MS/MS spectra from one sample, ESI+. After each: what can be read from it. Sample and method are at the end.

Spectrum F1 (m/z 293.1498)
85.0286 / 1 [C4H5O2+]
87.0442 / 1 [C4H7O2+]
97.0829 / 1
108.0809 / 2 [C7H10N+]
109.0761 / 1 [C6H9N2+]
119.0860 / 1 [C9H11+]
121.0651 / 1 [C8H9O+]
127.0508 / 1 [C5H7N2O2+]
128.0700 / 1 [C6H10NO2+]
135.0916 / 2 [C8H11N2+]
136.0757 / 3 [C8H10NO+]
137.0598 / 1 [C8H9O2+]
149.0960 / 1 [C10H13O+]
154.0862 / 3 [C8H12NO2+]
203.1186 / 1 [C12H15N2O+ (loss of C3H6O3)]
205.0978 / 1 [C11H13N2O2+ (loss of C4H8O2)]
231.1127 / 2 [C13H15N2O2+ (loss of C2H6O2)]
231.1492 / 1 [C14H19N2O+ (loss of CH2O3)]
233.0929 / 1 [C12H13N2O3+ (loss of C3H8O)]
247.1074 / 1 [C13H15N2O3+ (loss of C2H6O)]
247.1451 / 2 [C14H19N2O2+ (loss of CH2O2)]
248.1282 / 1 [C14H18NO3+ (loss of CH3NO)]
249.1243 / 2 [C13H17N2O3+ (loss of C2H4O)]
257.0922 / 1
257.1283 / 1 [C15H17N2O2+ (loss of 2 H2O)]
261.1227 / 2 [C14H17N2O3+ (loss of CH4O)]
263.1394 / 2 [C14H19N2O3+ (loss of CH2O)]
275.1032 / 5
275.1395 / 12 [C15H19N2O3+ (loss of H2O)]
293.1505 / 100 [C15H21N2O4+ (precursor)]
ID: Ion formula C15H21N2O4+; adduct and structure open. This scan alone may not settle the call. Estimated probability 0.95. RT = 157 s

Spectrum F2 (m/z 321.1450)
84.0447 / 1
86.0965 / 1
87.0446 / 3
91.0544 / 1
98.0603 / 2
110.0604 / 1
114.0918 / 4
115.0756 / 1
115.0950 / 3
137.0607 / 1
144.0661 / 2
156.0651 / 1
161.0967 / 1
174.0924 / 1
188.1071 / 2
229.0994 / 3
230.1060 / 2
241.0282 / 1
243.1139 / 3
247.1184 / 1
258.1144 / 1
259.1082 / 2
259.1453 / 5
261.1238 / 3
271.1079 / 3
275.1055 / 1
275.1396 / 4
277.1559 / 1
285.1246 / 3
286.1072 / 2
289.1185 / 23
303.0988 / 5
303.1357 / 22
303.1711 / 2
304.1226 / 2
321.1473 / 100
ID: Losses from the precursor: H2O to 303.1357, CH4O to 289.1185, 2 H2O to 285.1246, CH2O2 to 275.1396. Low-mass fragments fit 115.0756 C6H11O2+, 114.0918 C6H12NO+, 110.0604 C6H8NO+, 98.0603 C5H8NO+, 84.0447 C4H6NO+. No confident formula. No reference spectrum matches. RT = 178 s

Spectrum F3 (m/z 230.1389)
83.0496 / 36 [C5H7O+]
84.0446 / 46 [C4H6NO+]
85.0480 / 34
86.0600 / 24 [C4H8NO+]
86.0968 / 32 [C5H12N+]
95.0495 / 25 [C6H7O+]
95.0856 / 30 [C7H11+]
96.0809 / 80 [C6H10N+]
98.0602 / 28 [C5H8NO+]
110.0603 / 25 [C6H8NO+]
111.0441 / 50 [C6H7O2+]
118.0864 / 37 [C5H12NO2+]
124.0756 / 31 [C7H10NO+]
128.1076 / 40 [C7H14NO+]
149.0953 / 22 [C10H13O+ (loss of CH7NO3)]
152.0710 / 33 [C8H10NO2+ (loss of C3H10O2)]
153.0547 / 24 [C8H9O3+ (loss of C3H11NO)]
154.0865 / 37 [C8H12NO2+ (loss of C3H8O2)]
155.0700 / 22 [C8H11O3+ (loss of C3H9NO)]
156.0667 / 22 [C7H10NO3+ (loss of C4H10O)]
156.1024 / 26 [C8H14NO2+ (loss of C3H6O2)]
167.0705 / 24 [C9H11O3+ (loss of C2H9NO)]
170.0815 / 30 [C8H12NO3+ (loss of C3H8O)]
170.1180 / 51 [C9H16NO2+ (loss of C2H4O2)]
184.1162 / 94
184.1325 / 30 [C10H18NO2+ (loss of CH2O2)]
186.0520 / 26
195.0652 / 37
195.1016 / 37 [C11H15O3+ (loss of H2O + NH3)]
198.0777 / 24
212.0924 / 60
212.1284 / 21 [C11H18NO3+ (loss of H2O)]
212.1643 / 100
213.0759 / 52
213.1121 / 42 [C11H17O4+ (loss of NH3)]
230.1371 / 85 [C11H20NO4+ (precursor)]
ID: Ion C11H20NO4+, likely [M+H]+ of C11H19NO4; structure open. Estimated probability 0.89. RT = 173 s

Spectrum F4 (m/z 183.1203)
81.0702 / 8 [C6H9+]
87.0265 / 45 [C4H7S+ (loss of C7H12)]
93.0700 / 8 [C7H9+ (loss of C4H10S)]
95.0493 / 5
95.0857 / 7 [C7H11+ (loss of C4H8S)]
99.0443 / 4
101.0422 / 12 [C5H9S+ (loss of C6H10)]
109.0652 / 3
109.1016 / 2 [C8H13+ (loss of C3H6S)]
113.0422 / 3 [C6H9S+ (loss of C5H10)]
113.0597 / 2
113.9638 / 38
119.0857 / 2 [C9H11+ (loss of C2H8S)]
121.0650 / 3
123.0446 / 2
123.0808 / 8
124.0760 / 4
125.0600 / 2
127.0577 / 57 [C7H11S+ (loss of C4H8)]
131.9741 / 6
137.0596 / 4
137.0965 / 4
138.0920 / 3
141.9587 / 9
149.1328 / 3 [C11H17+ (loss of H2S)]
151.0507 / 2
159.9690 / 6
165.0905 / 6
169.0607 / 3
183.1207 / 100 [C11H19S+ (precursor)]
ID: Best ion formula, uncertain: C11H19S+. Estimated probability 0.76. RT = 163 s

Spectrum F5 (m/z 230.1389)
81.0704 / 17 [C6H9+]
83.0494 / 36 [C5H7O+]
86.0602 / 43 [C4H8NO+]
95.0491 / 24 [C6H7O+]
100.0758 / 27 [C5H10NO+]
107.0857 / 36 [C8H11+]
110.0603 / 28 [C6H8NO+]
111.0442 / 48 [C6H7O2+]
111.0804 / 18 [C7H11O+]
112.0756 / 23 [C6H10NO+]
114.0914 / 20 [C6H12NO+]
123.0805 / 24 [C8H11O+]
124.0757 / 19 [C7H10NO+]
128.0702 / 21 [C6H10NO2+]
128.0788 / 27
139.0387 / 18
153.0912 / 33 [C9H13O2+ (loss of C2H7NO2)]
154.0863 / 32 [C8H12NO2+ (loss of C3H8O2)]
155.0704 / 19 [C8H11O3+ (loss of C3H9NO)]
156.1016 / 21 [C8H14NO2+ (loss of C3H6O2)]
170.0819 / 27 [C8H12NO3+ (loss of C3H8O)]
170.1181 / 28 [C9H16NO2+ (loss of C2H4O2)]
184.1158 / 22
184.1331 / 30 [C10H18NO2+ (loss of CH2O2)]
188.0927 / 25 [C8H14NO4+ (loss of C3H6)]
195.0668 / 22
195.1023 / 34 [C11H15O3+ (loss of H2O + NH3)]
198.0763 / 19
202.0866 / 37
212.0925 / 46
212.1289 / 25 [C11H18NO3+ (loss of H2O)]
212.1465 / 23
212.1650 / 59
213.0761 / 45
213.1119 / 29 [C11H17O4+ (loss of NH3)]
230.1376 / 100 [C11H20NO4+ (precursor)]
ID: Best ion formula, uncertain: C11H20NO4+. Estimated probability 0.72. RT = 179 s

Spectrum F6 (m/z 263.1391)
85.0287 / 1 [C4H5O2+]
97.0653 / 1 [C6H9O+]
104.0527 / 2
144.0808 / 2 [C10H10N+]
158.0966 / 5 [C11H12N+]
165.1026 / 1 [C9H13N2O+ (loss of C5H6O2)]
174.0916 / 2 [C11H12NO+ (loss of C3H7NO2)]
176.1068 / 4 [C11H14NO+ (loss of C3H5NO2)]
185.1076 / 1 [C12H13N2+ (loss of C2H6O3)]
187.0862 / 1 [C11H11N2O+ (loss of C3H8O2)]
198.0791 / 1
201.1388 / 1 [C13H17N2+ (loss of CH2O3)]
202.1239 / 1
203.1182 / 1 [C12H15N2O+ (loss of C2H4O2)]
213.1022 / 10 [C13H13N2O+ (loss of CH6O2)]
216.1025 / 5 [C13H14NO2+ (loss of CH5NO)]
217.0977 / 2 [C12H13N2O2+ (loss of C2H6O)]
217.1335 / 2 [C13H17N2O+ (loss of CH2O2)]
219.1485 / 1 [C13H19N2O+ (loss of CO2)]
227.1185 / 1 [C14H15N2O+ (loss of 2 H2O)]
228.1016 / 2 [C14H14NO2+ (loss of H2O + NH3)]
231.0779 / 1
231.1134 / 8 [C13H15N2O2+ (loss of CH4O)]
235.1085 / 1 [C12H15N2O3+ (loss of C2H4)]
235.1458 / 1
245.0924 / 9
245.1288 / 20 [C14H17N2O2+ (loss of H2O)]
245.1655 / 1
246.1122 / 1 [C14H16NO3+ (loss of NH3)]
246.1488 / 1
248.1377 / 1
263.1396 / 100 [C14H19N2O3+ (precursor)]
ID: Ion C14H19N2O3+, likely [M+H]+ of C14H18N2O3; structure open. Estimated probability 0.86. RT = 172 s

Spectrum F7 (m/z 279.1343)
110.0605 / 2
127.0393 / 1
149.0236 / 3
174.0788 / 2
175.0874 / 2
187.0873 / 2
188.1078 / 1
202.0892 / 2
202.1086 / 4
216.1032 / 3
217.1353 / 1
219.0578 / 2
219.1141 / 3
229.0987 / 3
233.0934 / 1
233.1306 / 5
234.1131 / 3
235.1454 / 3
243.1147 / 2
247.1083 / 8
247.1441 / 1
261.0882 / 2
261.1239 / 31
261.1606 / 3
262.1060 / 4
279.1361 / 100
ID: Losses from the precursor: H2O to 261.1239, CH4O to 247.1083, C2H4O2 to 219.1141. Tentative formulas, best first: C14H19N2O4+, score 0.95. If right, neutral C14H18N2O4, [M+H]+. Assuming C14H19N2O4+: fragment formulas: 261.1239 C14H17N2O3+, 247.1083 C13H15N2O3+, 234.1131 C13H16NO3+, 202.1086 C9H16NO4+, 188.1078 C12H14NO+, 187.0873 C11H11N2O+, 175.0874 C10H11N2O+, 149.0236 C8H5O3+, 127.0393 C6H7O3+, 110.0605 C6H8NO+. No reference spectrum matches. RT = 186 s

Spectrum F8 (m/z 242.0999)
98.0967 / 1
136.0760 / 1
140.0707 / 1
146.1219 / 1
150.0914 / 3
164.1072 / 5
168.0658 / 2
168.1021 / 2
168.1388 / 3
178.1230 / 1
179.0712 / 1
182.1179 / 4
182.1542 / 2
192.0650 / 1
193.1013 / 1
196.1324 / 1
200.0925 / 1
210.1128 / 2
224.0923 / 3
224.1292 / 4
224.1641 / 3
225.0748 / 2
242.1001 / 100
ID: Ion formula C9H17NNaO5+; adduct and structure open. Another ion of the same compound would help confirm this. RT = 111 s

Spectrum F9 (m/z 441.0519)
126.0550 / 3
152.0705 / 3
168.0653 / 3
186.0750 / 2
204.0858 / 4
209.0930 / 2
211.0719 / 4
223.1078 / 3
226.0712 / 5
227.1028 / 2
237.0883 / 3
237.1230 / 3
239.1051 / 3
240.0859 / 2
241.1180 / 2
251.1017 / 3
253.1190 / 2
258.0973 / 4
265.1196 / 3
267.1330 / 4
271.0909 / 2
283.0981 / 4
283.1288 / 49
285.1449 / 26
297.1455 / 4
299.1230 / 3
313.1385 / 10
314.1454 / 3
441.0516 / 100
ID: Low-mass fragments fit 168.0653 C8H10NO3+, 152.0705 C8H10NO2+, 126.0550 C6H8NO2+. No confident formula. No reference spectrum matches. RT = 152 s

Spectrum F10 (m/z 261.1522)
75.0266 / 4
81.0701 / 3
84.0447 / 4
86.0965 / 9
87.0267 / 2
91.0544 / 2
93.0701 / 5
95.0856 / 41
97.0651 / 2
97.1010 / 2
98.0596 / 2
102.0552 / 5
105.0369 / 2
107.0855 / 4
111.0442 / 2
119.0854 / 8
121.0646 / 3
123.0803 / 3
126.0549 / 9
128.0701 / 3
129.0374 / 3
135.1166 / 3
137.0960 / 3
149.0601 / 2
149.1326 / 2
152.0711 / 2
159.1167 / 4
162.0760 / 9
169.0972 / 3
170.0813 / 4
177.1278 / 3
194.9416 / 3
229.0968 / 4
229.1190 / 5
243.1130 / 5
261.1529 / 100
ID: Low-mass fragments fit 95.0856 C7H11+, 81.0701 C6H9+. No confident formula. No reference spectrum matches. RT = 114 s

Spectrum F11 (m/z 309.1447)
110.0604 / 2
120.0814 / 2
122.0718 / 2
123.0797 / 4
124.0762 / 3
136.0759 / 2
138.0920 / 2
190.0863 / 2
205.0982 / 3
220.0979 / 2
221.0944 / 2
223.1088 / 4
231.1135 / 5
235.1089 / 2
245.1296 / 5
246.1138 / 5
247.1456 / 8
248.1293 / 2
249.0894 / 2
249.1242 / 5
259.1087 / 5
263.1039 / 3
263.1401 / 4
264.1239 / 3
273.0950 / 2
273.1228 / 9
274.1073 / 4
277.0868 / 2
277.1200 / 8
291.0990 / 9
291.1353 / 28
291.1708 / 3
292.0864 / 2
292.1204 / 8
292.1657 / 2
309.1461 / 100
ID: Ion formula C15H21N2O5+; adduct and structure open. RT = 187 s

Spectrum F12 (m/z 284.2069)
85.0289 / 5 [C4H5O2+]
89.0598 / 56 [C4H9O2+]
133.0860 / 51 [C6H13O3+]
151.0969 / 7 [C6H15O4+]
177.1131 / 8
210.1487 / 4
220.0976 / 6
224.0923 / 5
238.1080 / 5
239.1492 / 100 [C10H23O6+ (loss of C2H7N)]
240.1513 / 8
248.0924 / 5
248.1289 / 7
248.1656 / 9
266.1035 / 8
266.1430 / 7
266.1763 / 16
267.1350 / 17
ID: Ion C12H30NO6+, likely [M+NH4]+ of C12H26O6; structure open. Estimated probability 0.89. RT = 171 s.
Chance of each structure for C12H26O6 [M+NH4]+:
- 3,6,9,12,15-Pentaoxaheptadecan-1-ol, CCOCCOCCOCCOCCOCCO, p=0.41
- none of these, p=0.59

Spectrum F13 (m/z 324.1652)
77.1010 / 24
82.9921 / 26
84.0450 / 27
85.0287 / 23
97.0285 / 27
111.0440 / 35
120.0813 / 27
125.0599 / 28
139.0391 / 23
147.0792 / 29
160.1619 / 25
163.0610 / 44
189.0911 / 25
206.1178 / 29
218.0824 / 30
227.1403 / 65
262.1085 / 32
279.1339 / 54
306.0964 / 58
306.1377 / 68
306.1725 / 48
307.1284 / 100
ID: Low-mass fragments fit 120.0813 C8H10N+, 111.0440 C6H7O2+, 97.0285 C5H5O2+, 85.0287 C4H5O2+. No confident formula. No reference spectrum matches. RT = 152 s

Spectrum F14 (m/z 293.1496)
81.0337 / 1 [C5H5O+]
83.0492 / 1 [C5H7O+]
87.0443 / 1 [C4H7O2+]
93.0701 / 1 [C7H9+]
99.0440 / 1 [C5H7O2+]
111.0442 / 2 [C6H7O2+]
111.0801 / 1 [C7H11O+]
120.0220 / 1
123.0437 / 1 [C7H7O2+]
123.0805 / 2 [C8H11O+]
135.0817 / 1
136.0759 / 4 [C8H10NO+]
139.0393 / 5 [C7H7O3+]
150.0777 / 3
165.0549 / 2 [C9H9O3+]
169.0495 / 3 [C8H9O4+]
187.1115 / 1 [C13H15O+]
190.0860 / 1 [C11H12NO2+]
205.0519 / 1
205.0973 / 4 [C11H13N2O2+ (loss of C4H8O2)]
220.0972 / 1 [C12H14NO3+ (loss of C3H7NO)]
229.1351 / 2
231.1131 / 1 [C13H15N2O2+ (loss of C2H6O2)]
231.1488 / 5 [C14H19N2O+ (loss of CH2O3)]
233.0929 / 2 [C12H13N2O3+ (loss of C3H8O)]
233.1290 / 1 [C13H17N2O2+ (loss of C2H4O2)]
247.1097 / 3
247.1447 / 4 [C14H19N2O2+ (loss of CH2O2)]
248.1294 / 2
249.1233 / 2 [C13H17N2O3+ (loss of C2H4O)]
257.1288 / 5 [C15H17N2O2+ (loss of 2 H2O)]
261.0881 / 2
265.0826 / 2
275.1044 / 7
275.1395 / 17 [C15H19N2O3+ (loss of H2O)]
293.1511 / 100 [C15H21N2O4+ (precursor)]
ID: Ion formula C15H21N2O4+; adduct and structure open. This scan alone may not settle the call. Estimated probability 0.95. RT = 173 s

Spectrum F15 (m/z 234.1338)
83.0494 / 23 [C5H7O+]
84.0446 / 11 [C4H6NO+]
85.0287 / 5 [C4H5O2+]
86.0602 / 23 [C4H8NO+]
97.0648 / 5 [C6H9O+]
98.0603 / 7 [C5H8NO+]
99.0441 / 13 [C5H7O2+]
100.0757 / 6 [C5H10NO+]
101.0599 / 13 [C5H9O2+]
110.0601 / 90 [C6H8NO+]
111.0441 / 28 [C6H7O2+]
112.0759 / 5 [C6H10NO+]
114.0551 / 39 [C5H8NO2+]
116.0707 / 26 [C5H10NO2+]
125.0600 / 9 [C7H9O2+]
128.0707 / 94 [C6H10NO2+]
131.0706 / 5 [C6H11O3+]
136.0619 / 12
140.0708 / 8 [C7H10NO2+ (loss of C3H10O3)]
142.0865 / 11 [C7H12NO2+ (loss of C3H8O3)]
143.0705 / 17 [C7H11O3+ (loss of C3H9NO2)]
147.1214 / 5
150.0775 / 5
152.0708 / 50 [C8H10NO2+ (loss of C2H10O3)]
160.0971 / 24 [C7H14NO3+ (loss of C3H6O2)]
170.0813 / 29 [C8H12NO3+ (loss of C2H8O2)]
174.1282 / 8
181.0863 / 5 [C10H13O3+ (loss of 2 H2O + NH3)]
199.0973 / 5 [C10H15O4+ (loss of H2O + NH3)]
202.1073 / 100 [C9H16NO4+ (loss of CH4O)]
216.1023 / 5
217.0711 / 4
ID: Tentatively N-(4-hydroxy-5,6-dimethoxy-2-methyloxan-3-yl)acetamide, COC1OC(C)C(NC(C)=O)C(O)C1OC or a related isomer (C10H19NO5, [M+H]+). Estimated probability 0.51. RT = 182 s

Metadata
Source given for the study: environmental samples
Preparation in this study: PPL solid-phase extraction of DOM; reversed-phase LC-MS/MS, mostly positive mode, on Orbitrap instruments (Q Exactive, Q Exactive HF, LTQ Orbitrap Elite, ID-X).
Extract: PPL solid-phase extraction
Material: algae extract 5% in marine DOM
Method: laboratory 1
Dataset: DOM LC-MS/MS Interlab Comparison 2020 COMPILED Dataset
